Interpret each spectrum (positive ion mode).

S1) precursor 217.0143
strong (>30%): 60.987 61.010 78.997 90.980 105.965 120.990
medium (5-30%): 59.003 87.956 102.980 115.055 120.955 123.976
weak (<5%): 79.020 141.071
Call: Likely inorganic or metal-containing ion. Eluted at 1.6 min.

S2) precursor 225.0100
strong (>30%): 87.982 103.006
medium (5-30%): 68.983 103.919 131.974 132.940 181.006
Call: Likely inorganic or metal-containing ion. Eluted at 1.6 min.

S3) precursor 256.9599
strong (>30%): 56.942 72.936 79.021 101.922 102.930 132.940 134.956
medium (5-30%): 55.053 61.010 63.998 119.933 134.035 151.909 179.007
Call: Likely inorganic or metal-containing ion. Eluted at 1.6 min.

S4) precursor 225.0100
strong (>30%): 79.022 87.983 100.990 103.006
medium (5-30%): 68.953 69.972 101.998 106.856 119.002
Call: Likely inorganic or metal-containing ion. This scan alone may not settle the call. Eluted at 1.6 min.

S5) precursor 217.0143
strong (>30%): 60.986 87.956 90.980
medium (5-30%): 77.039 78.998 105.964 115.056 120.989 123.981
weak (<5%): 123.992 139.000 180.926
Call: Likely inorganic or metal-containing ion. Eluted at 1.6 min.

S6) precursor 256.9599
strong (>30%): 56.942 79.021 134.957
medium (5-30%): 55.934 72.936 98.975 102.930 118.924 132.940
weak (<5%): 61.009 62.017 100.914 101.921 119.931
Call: Likely inorganic or metal-containing ion. Eluted at 1.7 min.

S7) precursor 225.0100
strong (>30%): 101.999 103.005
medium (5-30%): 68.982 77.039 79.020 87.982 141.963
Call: Likely inorganic or metal-containing ion. This scan alone may not settle the call. Eluted at 1.7 min.

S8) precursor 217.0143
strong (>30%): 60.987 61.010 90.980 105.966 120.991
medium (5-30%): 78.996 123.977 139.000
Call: Likely inorganic or metal-containing ion. Eluted at 1.7 min.

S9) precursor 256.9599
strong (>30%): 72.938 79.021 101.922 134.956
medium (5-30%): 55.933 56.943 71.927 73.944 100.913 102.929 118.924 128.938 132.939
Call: Likely inorganic or metal-containing ion. Eluted at 1.7 min.

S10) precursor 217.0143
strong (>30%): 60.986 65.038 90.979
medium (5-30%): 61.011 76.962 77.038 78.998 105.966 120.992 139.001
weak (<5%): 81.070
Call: Likely inorganic or metal-containing ion. Eluted at 1.7 min.

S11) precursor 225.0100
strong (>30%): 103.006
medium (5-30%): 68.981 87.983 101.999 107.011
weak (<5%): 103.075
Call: Likely inorganic or metal-containing ion. This scan alone may not settle the call. Eluted at 1.7 min.

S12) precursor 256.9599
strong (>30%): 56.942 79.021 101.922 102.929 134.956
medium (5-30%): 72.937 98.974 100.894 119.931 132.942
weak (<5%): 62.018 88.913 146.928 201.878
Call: Likely inorganic or metal-containing ion. Eluted at 1.7 min.

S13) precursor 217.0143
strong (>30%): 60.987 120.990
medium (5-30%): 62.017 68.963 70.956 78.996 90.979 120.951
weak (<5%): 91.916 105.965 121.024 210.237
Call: Likely inorganic or metal-containing ion. Eluted at 1.7 min.

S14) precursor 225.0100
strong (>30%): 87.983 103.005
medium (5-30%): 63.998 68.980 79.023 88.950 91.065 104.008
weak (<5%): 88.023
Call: Likely inorganic or metal-containing ion. This scan alone may not settle the call. Eluted at 1.7 min.

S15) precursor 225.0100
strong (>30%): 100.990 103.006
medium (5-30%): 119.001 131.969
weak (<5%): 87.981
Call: Likely inorganic or metal-containing ion. This scan alone may not settle the call. Eluted at 1.7 min.

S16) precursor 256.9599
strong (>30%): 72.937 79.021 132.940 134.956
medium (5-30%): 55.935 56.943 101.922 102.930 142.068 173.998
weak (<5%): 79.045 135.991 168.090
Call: Likely inorganic or metal-containing ion. Eluted at 1.7 min.

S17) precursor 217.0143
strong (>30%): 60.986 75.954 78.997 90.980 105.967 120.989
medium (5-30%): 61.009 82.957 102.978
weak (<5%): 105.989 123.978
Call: Likely inorganic or metal-containing ion. Eluted at 1.7 min.

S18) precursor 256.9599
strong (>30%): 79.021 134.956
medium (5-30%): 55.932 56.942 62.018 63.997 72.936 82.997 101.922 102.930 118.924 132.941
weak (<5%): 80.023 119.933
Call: Likely inorganic or metal-containing ion. Eluted at 1.7 min.

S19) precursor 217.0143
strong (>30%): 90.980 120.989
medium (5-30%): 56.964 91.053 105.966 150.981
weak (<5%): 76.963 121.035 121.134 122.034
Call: Likely inorganic or metal-containing ion. This scan alone may not settle the call. Eluted at 1.8 min.

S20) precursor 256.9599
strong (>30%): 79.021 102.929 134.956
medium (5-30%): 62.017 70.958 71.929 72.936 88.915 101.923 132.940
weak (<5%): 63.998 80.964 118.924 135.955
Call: Likely inorganic or metal-containing ion. Eluted at 1.8 min.

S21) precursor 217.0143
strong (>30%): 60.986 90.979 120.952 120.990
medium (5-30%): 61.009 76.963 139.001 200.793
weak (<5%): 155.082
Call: Likely inorganic or metal-containing ion. Eluted at 1.8 min.

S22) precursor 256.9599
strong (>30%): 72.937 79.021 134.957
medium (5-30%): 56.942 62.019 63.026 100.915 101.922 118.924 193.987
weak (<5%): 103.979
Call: Likely inorganic or metal-containing ion. Eluted at 1.8 min.

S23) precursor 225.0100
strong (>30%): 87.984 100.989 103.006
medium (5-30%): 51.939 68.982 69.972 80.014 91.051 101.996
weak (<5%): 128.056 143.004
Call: Likely inorganic or metal-containing ion. This scan alone may not settle the call. Eluted at 1.8 min.

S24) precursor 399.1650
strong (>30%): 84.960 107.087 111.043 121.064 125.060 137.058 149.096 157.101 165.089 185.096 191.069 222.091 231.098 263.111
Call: Low-mass fragments fit 157.101 C12H13+, 149.096 C10H13O+. Eluted at 1.8 min.

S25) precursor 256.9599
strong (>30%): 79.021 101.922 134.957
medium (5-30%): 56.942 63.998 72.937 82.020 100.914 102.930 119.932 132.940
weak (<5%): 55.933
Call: Likely inorganic or metal-containing ion. Eluted at 1.8 min.

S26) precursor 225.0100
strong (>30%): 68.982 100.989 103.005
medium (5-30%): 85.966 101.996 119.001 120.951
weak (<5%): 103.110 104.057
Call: Likely inorganic or metal-containing ion. This scan alone may not settle the call. Eluted at 1.8 min.

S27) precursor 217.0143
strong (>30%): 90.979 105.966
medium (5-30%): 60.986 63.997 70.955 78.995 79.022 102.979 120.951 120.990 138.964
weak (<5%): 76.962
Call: Likely inorganic or metal-containing ion. Eluted at 1.8 min.

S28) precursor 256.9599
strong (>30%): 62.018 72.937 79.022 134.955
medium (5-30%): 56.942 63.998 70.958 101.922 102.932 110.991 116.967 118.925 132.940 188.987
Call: Likely inorganic or metal-containing ion. Eluted at 1.8 min.

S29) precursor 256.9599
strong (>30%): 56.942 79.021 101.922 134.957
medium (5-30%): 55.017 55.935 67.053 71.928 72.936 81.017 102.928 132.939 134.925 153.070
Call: Likely inorganic or metal-containing ion. Eluted at 1.9 min.

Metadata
Species: Austrobuxus carunculatus
Study design: Ethyl acetate extract of Austrobuxus carunculatus fruit was analysed by data-dependent LC-MS/MS in positive ionisation mode for natural product profiling. No comparison groups are defined.
Preparation in this study: Fruit extracted with ethyl acetate; Agilent 6540 Q-TOF LC-MS/MS, DDA, positive ionisation.
Sample: extract: ethyl acetate; material: fruit; method: Agilent 6540 Q-TOF, DDA, positive mode
Title: Austrobuxus carunculatus submission
Repository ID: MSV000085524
